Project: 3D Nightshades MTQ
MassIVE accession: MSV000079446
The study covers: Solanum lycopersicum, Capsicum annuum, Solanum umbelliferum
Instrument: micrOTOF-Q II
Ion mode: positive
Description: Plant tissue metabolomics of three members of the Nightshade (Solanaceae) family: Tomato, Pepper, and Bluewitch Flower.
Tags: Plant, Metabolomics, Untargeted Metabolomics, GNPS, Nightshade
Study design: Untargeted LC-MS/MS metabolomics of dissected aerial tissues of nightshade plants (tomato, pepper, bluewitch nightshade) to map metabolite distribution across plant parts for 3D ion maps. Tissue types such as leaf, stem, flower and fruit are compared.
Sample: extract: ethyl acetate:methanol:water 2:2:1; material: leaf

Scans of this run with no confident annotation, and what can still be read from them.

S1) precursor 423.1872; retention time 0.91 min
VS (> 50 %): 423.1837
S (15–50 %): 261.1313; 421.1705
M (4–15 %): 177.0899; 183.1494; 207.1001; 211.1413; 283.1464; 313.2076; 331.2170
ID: Composition C16H32NaO11+; not identified further. A better scan would help confirm this.

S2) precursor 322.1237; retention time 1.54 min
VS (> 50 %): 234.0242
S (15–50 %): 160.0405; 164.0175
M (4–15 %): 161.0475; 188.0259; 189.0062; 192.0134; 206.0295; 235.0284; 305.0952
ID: Reads as calcium adduct ion (CaC16H26O2S+).

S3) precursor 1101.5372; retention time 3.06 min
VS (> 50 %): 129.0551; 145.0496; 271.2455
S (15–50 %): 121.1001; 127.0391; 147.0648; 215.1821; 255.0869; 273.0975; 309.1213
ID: Composition C50H85O26+; not identified further. Likely class: Prenol lipids.
Annotated peaks: m/z 121.1001 C9H13+ | m/z 127.0391 C6H7O3+ | m/z 129.0551 C6H9O3+ | m/z 145.0496 C6H9O4+ | m/z 147.0648 C6H11O4+ | m/z 215.1821 C16H23+ | m/z 255.0869 C12H15O6+ | m/z 273.0975 C12H17O7+ | m/z 309.1213 C12H21O9+
